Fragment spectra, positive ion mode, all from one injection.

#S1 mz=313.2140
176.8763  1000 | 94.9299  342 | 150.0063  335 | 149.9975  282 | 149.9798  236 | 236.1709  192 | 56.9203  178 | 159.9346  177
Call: Ion formula C16H34KO3+; adduct and structure open. This ion alone may not settle the call. Much of the strong signal is not assigned to this ion. tR 12.2 min. Energy setting: 35.

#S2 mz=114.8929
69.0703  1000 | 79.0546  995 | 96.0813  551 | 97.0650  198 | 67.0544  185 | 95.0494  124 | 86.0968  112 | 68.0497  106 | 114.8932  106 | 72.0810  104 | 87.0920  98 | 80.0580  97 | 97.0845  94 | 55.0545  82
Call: No formula scored well. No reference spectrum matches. The spectrum may be mixed. tR 12.2 min. Energy setting: 35.

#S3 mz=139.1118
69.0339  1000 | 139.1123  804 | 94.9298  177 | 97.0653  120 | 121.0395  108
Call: [M+H]+ of C9H14O; best candidate, uncertain: Isophorone, CC1=CC(=O)CC(C)(C)C1. tR 12.2 min. Energy setting: 35.
Annotated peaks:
m/z 69.0339 C4H5O+ (C5H10 lost)
m/z 97.0653 C6H9O+ (C3H6 lost)
m/z 139.1123 C9H15O+ precursor
Structure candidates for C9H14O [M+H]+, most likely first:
Isophorone, CC1=CC(=O)CC(C)(C)C1 0.53
3,4,5-trimethylcyclohex-2-en-1-one, CC1=CC(=O)CC(C)C1C 0.07
4-ethyl-3,4-dimethylcyclopent-2-en-1-one, CCC1(C)CC(=O)C=C1C 0.05
5-ethyl-3-methylcyclohex-2-en-1-one, CCC1CC(=O)C=C(C)C1 0.03
not listed 0.32

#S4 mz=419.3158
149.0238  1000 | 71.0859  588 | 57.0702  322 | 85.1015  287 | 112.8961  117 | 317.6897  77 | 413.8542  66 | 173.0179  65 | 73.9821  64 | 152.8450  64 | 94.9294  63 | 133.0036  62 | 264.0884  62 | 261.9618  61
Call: Likely formula C26H42O4 ([M+H]+, ion C26H43O4+). Likely class: Benzene and substituted derivatives. This scan alone may not settle the call. tR 12.2 min. Energy setting: 35.
Annotated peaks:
m/z 57.0702 C4H9+
m/z 71.0859 C5H11+
m/z 85.1015 C6H13+
m/z 149.0238 C8H5O3+
Structure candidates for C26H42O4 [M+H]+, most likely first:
Diisononyl phthalate, CC(C)CCCCCCOC(=O)c1ccccc1C(=O)OCCCCCCC(C)C 0.30
Bis(3,5,5-trimethylhexyl) phthalate, CC(CCOC(=O)c1ccccc1C(=O)OCCC(C)CC(C)(C)C)CC(C)(C)C 0.06
Dinonyl phthalate, CCCCCCCCCOC(=O)c1ccccc1C(=O)OCCCCCCCCC 0.03
Octyl decyl phthalate, CCCCCCCCCCOC(=O)c1ccccc1C(=O)OCCCCCCCC 0.03
not listed 0.58

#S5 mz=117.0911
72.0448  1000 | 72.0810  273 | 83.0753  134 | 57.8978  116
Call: Likely formula C6H12O2 ([M+H]+, ion C6H13O2+). Much of the strong signal is not assigned to this ion. tR 12.2 min. Energy setting: 35.

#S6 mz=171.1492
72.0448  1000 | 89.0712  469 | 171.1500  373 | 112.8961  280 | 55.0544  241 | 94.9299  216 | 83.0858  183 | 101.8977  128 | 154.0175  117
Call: [M+H]+ of C9H18N2O; best candidate, uncertain: 3-Cyclohexyl-1,1-dimethylurea, CN(C)C(=O)NC1CCCCC1. tR 12.2 min. Energy setting: 35.
Annotated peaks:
m/z 55.0544 C4H7+ (C5H12N2O lost)
m/z 72.0448 C3H6NO+ (C6H13N lost)
m/z 83.0858 C6H11+ (C3H8N2O lost)
m/z 89.0712 C3H9N2O+ (C6H10 lost)
m/z 171.1500 C9H19N2O+ precursor
Structure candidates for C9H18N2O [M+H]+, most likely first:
3-Cyclohexyl-1,1-dimethylurea, CN(C)C(=O)NC1CCCCC1 0.60
N,N,4,4,6-pentamethyl-5,6-dihydro-1,3-oxazin-2-amine, CC1CC(C)(C)N=C(N(C)C)O1 0.05
not listed 0.35

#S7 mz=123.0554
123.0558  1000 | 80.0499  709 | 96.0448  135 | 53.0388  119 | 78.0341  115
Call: [M+H]+ of C6H6N2O; probably Nicotinamide, NC(=O)c1cccnc1 or a near isomer. tR 12.2 min. Energy setting: 35.
Annotated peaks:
m/z 53.0388 C4H5+ (C2H2N2O lost)
m/z 78.0341 C5H4N+ (CH3NO lost)
m/z 80.0499 C5H6N+ (HNCO lost)
m/z 96.0448 C5H6NO+ (HCN lost)
m/z 123.0558 C6H7N2O+ precursor
Structure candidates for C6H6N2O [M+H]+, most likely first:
Nicotinamide, NC(=O)c1cccnc1 0.44
not listed 0.56

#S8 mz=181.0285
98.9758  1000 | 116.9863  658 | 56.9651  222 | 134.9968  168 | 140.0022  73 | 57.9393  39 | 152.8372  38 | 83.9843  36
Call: Reads as inorganic or metal-containing ion. tR 12.2 min. Energy setting: 35.

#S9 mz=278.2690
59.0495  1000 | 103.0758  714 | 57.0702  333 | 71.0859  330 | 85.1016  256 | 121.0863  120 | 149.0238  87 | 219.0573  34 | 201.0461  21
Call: [M+NH4]+ of C15H32O3; a weak lead is 1-[2-(2-methoxyethoxy)ethoxy]decane, CCCCCCCCCCOCCOCCOC or something close to it. tR 12.2 min. Energy setting: 35.
Annotated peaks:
m/z 57.0702 C4H9+
m/z 59.0495 C3H7O+
m/z 71.0859 C5H11+
m/z 85.1016 C6H13+ (C9H23NO3 lost)
m/z 103.0758 C5H11O2+ (C10H25NO lost)
m/z 121.0863 C5H13O3+ (C10H23N lost)
Structure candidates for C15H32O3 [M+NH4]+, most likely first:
1-[2-(2-methoxyethoxy)ethoxy]decane, CCCCCCCCCCOCCOCCOC 0.52
2-(1-decoxypropan-2-yloxy)ethanol, CCCCCCCCCCOCC(C)OCCO 0.04
not listed 0.44

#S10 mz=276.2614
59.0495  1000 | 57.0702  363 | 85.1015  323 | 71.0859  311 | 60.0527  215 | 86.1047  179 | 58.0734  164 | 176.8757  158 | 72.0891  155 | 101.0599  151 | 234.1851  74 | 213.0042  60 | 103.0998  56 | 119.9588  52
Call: Likely formula C16H34O3 ([M+H]+, ion C16H35O3+). What was isolated is the M+1 isotope of that ion. tR 12.2 min. Energy setting: 35.

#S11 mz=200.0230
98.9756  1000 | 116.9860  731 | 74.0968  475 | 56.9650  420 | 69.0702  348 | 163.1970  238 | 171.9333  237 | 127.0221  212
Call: Reads as inorganic or metal-containing ion. tR 12.2 min. Energy setting: 35.

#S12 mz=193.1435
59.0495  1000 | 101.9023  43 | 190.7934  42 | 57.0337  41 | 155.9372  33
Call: Likely formula C9H20O4 ([M+H]+, ion C9H21O4+). tR 12.2 min. Energy setting: 35.
Annotated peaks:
m/z 57.0337 C3H5O+ (C6H16O3 lost)
m/z 59.0495 C3H7O+ (C6H14O3 lost)
Structure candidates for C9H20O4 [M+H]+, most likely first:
2-[2-(2-hydroxypropoxy)propoxy]propan-1-ol, CC(O)COC(C)COC(C)CO 0.30
3-[3-(3-hydroxypropoxy)propoxy]propan-1-ol, OCCCOCCCOCCCO 0.10
CC(CO)OCCCOCCCO (in silico) 0.03
not listed 0.57

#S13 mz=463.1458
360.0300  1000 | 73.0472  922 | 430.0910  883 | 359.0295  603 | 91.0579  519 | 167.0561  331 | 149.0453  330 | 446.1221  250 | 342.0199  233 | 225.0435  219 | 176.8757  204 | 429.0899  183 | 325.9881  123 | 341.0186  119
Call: Reads as siloxane background ion. tR 12.3 min. Energy setting: 35.

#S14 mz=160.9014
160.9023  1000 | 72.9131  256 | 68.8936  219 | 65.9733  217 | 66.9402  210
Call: Reads as inorganic or metal-containing ion. tR 12.3 min. Energy setting: 35.

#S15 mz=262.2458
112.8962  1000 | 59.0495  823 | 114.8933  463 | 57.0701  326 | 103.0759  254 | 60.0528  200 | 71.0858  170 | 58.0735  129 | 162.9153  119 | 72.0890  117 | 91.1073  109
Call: Ion formula C15H33O3+; adduct and structure open. What was isolated is the M+1 isotope of that ion. tR 12.3 min. Energy setting: 35.

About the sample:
Organism or sample type: Vibrio cholerae
Mass spectrometer: Thermo Fusion Orbitrap
Material: bacterial cells
Genotype: wild type
Strain: N16961 background
Method: hilic pos
Run details: sample source: Bacterial origin
Title: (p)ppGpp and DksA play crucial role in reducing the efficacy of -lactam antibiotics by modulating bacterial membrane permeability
